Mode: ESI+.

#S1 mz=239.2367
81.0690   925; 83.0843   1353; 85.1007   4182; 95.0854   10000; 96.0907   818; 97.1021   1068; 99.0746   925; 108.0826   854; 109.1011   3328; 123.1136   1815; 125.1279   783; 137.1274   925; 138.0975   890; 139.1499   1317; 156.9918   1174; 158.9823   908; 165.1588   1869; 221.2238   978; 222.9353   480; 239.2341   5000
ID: Candidate ion formulas, none certain: C16H31O+ 0.93. Assuming C16H31O+: peaks explained: 109.1011 C8H13+, 97.1021 C7H13+, 95.0854 C7H11+, 85.1007 C6H13+, 83.0843 C6H11+, 81.0690 C6H9+. tR 458 s.

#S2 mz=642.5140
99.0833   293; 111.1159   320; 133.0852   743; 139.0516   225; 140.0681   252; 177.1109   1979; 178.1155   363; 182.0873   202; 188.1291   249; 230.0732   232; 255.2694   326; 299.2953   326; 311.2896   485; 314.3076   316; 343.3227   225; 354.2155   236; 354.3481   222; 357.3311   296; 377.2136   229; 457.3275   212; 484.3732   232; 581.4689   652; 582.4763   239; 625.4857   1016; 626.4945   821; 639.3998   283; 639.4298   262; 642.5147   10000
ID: Composition C33H72NO10+; not identified further. A better scan would help confirm this. tR 458 s.

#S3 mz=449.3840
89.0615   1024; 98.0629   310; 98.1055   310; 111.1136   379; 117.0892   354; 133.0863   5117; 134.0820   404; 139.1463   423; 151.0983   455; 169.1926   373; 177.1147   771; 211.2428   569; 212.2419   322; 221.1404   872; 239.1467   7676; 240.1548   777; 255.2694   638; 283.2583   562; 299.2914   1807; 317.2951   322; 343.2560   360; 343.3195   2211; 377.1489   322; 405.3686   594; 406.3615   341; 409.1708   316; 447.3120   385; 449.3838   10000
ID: C25H53O6+; most likely C25H52O6 as [M+H]+. No structure assigned. A better scan would help confirm this. Confidence 0.87. tR 462 s.
Ranked candidates for C25H52O6 [M+H]+: CCCCCCCCCCCCCCCOCCOCCOCCOCCOCCO 0.35; CCCCCCCCOCCOCCOCCOCCOCCOCCCCCCC 0.05; CCCCCCCCCCOCCOCCOCCOCCOCCOCCCCC 0.05; none of these 0.55

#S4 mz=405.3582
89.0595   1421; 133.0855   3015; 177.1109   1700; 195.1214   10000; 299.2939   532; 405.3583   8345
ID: Fragment formulas: 299.2939 C19H39O2+, 195.1214 C8H19O5+. [M+H]+ of C23H48O5; a weak lead is 2-[2-[2-(2-pentadecoxyethoxy)ethoxy]ethoxy]ethanol, CCCCCCCCCCCCCCCOCCOCCOCCOCCO or something close to it. Likely class: Organooxygen compounds. Confidence 0.64. tR 462 s.
Ranked candidates for C23H48O5 [M+H]+: 2-[2-[2-(2-pentadecoxyethoxy)ethoxy]ethoxy]ethanol, CCCCCCCCCCCCCCCOCCOCCOCCOCCO 0.64; none of these 0.36

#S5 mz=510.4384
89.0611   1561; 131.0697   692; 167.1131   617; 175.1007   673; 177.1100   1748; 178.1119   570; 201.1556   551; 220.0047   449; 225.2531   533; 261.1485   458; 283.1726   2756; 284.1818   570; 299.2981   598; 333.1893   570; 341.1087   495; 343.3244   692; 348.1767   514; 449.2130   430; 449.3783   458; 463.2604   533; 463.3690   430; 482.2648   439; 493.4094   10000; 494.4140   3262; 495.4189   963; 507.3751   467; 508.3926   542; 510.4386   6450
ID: Ion formula probably C27H60NO7+. Another ion of the same compound would help confirm this. Confidence 0.53. tR 463 s.

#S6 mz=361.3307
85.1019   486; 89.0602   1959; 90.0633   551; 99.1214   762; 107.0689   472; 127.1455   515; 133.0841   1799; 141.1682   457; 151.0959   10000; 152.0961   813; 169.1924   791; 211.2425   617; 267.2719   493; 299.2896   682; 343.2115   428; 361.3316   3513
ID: [M+H]+ of C21H44O4; a weak lead is 2-[2-(2-pentadecoxyethoxy)ethoxy]ethanol, CCCCCCCCCCCCCCCOCCOCCOCCO or something close to it. A better scan would help confirm this. Confidence 0.62. tR 464 s.
Ranked candidates for C21H44O4 [M+H]+: 2-[2-(2-pentadecoxyethoxy)ethoxy]ethanol, CCCCCCCCCCCCCCCOCCOCCOCCO 0.62; 1-[2-[2-(2-pentoxyethoxy)ethoxy]ethoxy]decane, CCCCCCCCCCOCCOCCOCCOCCCCC 0.03; none of these 0.35

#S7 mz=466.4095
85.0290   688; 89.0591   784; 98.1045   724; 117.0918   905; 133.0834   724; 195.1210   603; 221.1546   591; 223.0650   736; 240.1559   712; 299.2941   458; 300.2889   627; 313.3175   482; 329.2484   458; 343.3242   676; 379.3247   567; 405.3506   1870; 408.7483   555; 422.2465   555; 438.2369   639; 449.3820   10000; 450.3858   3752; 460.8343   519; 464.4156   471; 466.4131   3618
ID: Ion formula probably C25H56NO6+. Another ion of the same compound would help confirm this. Confidence 0.78. tR 464 s.

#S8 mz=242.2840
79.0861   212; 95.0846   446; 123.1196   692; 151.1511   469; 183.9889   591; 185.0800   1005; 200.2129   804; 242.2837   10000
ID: Ion formula probably C16H36N+. tR 467 s.

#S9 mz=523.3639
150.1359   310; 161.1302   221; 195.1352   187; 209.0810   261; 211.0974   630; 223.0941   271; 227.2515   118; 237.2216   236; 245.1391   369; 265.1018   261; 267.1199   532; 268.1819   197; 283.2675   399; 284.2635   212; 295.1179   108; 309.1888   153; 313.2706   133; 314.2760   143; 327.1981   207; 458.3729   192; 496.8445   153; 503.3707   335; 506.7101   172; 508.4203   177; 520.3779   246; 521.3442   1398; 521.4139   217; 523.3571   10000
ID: Ion formula probably C28H52NaO7+. A better scan would help confirm this. tR 468 s.

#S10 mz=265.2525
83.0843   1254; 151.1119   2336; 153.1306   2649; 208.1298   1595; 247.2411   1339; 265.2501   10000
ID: C18H33O+; most likely C18H32O as [M+H]+. No structure assigned. Confidence 0.74. tR 468 s.
Ranked candidates for C18H32O [M+H]+: CC(C)CCCC(C)C1CC=C2C(O)CCCC21C 0.19; 1,4,7-tri(propan-2-yl)-10-oxabicyclo[5.2.1]dec-3-ene, CC(C)C1=CCC2(C(C)C)CCC(C(C)C)(CC1)O2 0.05; C=CC(C)CC(C)CCC1OC(CCCC)CC1=C 0.04; none of these 0.72

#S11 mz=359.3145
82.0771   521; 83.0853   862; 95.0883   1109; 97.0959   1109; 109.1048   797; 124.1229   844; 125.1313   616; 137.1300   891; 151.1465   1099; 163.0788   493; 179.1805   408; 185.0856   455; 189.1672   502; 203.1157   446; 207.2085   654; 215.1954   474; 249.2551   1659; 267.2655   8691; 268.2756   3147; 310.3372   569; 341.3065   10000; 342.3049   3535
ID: Composition C21H43O4+; not identified further. A better scan would help confirm this. Much of the strong signal is not assigned to this ion. tR 469 s.

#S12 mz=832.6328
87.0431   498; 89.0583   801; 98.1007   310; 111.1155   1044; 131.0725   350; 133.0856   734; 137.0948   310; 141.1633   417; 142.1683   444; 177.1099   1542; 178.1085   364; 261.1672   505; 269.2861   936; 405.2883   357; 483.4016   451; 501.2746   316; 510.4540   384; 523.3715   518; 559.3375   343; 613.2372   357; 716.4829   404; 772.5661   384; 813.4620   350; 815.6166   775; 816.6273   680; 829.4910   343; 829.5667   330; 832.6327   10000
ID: Ion formula probably C42H90NO14+. A better scan would help confirm this. tR 469 s.

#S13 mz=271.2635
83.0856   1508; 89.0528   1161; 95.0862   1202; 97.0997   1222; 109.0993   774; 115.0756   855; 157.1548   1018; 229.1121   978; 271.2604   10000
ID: Peaks explained: 115.0756 C6H11O2+, 97.0997 C7H13+, 95.0862 C7H11+, 83.0856 C6H11+. C17H35O2+; most likely C17H34O2 as [M+H]+. No structure assigned. Confidence 0.85. tR 470 s.
Ranked candidates for C17H34O2 [M+H]+: Methyl hexadecanoate, CCCCCCCCCCCCCCCC(=O)OC 0.34; none of these 0.66

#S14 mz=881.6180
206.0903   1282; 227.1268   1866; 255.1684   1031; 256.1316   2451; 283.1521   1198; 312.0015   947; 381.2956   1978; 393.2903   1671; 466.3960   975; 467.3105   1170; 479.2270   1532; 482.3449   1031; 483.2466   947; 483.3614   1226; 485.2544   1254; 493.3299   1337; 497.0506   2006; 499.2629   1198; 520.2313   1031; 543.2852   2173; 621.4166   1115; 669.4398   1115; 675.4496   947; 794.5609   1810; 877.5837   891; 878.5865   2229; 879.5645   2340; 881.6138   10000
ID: Ion formula probably C44H90NaO15+. Another ion of the same compound would help confirm this. tR 471 s.

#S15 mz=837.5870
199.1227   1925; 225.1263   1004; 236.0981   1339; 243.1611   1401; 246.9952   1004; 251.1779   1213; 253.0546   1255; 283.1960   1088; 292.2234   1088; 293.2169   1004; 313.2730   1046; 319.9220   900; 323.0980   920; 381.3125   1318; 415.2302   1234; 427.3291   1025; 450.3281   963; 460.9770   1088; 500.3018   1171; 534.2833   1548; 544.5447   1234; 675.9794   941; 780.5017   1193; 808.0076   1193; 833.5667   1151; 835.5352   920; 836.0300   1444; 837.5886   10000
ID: Ion formula probably C42H86NaO14+. Another ion of the same compound would help confirm this. tR 472 s.

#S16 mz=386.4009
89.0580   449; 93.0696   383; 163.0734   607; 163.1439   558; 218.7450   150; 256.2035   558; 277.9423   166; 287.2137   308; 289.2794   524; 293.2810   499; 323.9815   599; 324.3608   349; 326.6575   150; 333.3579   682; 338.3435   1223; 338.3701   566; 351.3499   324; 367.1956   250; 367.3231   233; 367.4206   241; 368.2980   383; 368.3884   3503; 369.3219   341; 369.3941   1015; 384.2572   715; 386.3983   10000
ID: Ion formula probably C24H52NO2+. A better scan would help confirm this. tR 473 s.

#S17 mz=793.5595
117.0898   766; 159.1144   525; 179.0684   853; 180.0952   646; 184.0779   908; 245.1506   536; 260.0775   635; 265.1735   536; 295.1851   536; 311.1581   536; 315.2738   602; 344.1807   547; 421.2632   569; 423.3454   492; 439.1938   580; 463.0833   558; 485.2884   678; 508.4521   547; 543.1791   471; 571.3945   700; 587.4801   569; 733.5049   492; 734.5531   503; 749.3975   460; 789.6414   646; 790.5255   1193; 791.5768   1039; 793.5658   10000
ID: Ion formula probably C40H82NaO13+. Another ion of the same compound would help confirm this. tR 473 s.

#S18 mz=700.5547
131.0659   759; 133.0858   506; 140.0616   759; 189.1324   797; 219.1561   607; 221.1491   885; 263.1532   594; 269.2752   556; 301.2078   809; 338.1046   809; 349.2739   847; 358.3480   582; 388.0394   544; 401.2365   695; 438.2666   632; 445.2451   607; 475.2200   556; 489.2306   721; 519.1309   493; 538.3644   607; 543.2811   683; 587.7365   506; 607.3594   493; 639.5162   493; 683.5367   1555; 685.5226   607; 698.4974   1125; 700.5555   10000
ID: Ion formula probably C36H78NO11+. A better scan would help confirm this. tR 475 s.

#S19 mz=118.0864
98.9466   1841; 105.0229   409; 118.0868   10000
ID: Ion formula probably C5H12NO2+. A better scan would help confirm this. tR 475 s.

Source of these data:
Source: Homo sapiens
Mass spectrometer: maXis
Preparation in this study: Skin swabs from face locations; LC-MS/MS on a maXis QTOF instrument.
Treatment: Colgate facial cleanser
Material: facial skin swab
Time: day 14, 0 hours after use
Data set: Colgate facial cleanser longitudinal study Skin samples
Keywords: Facial cleanser, skin, temporal
MassIVE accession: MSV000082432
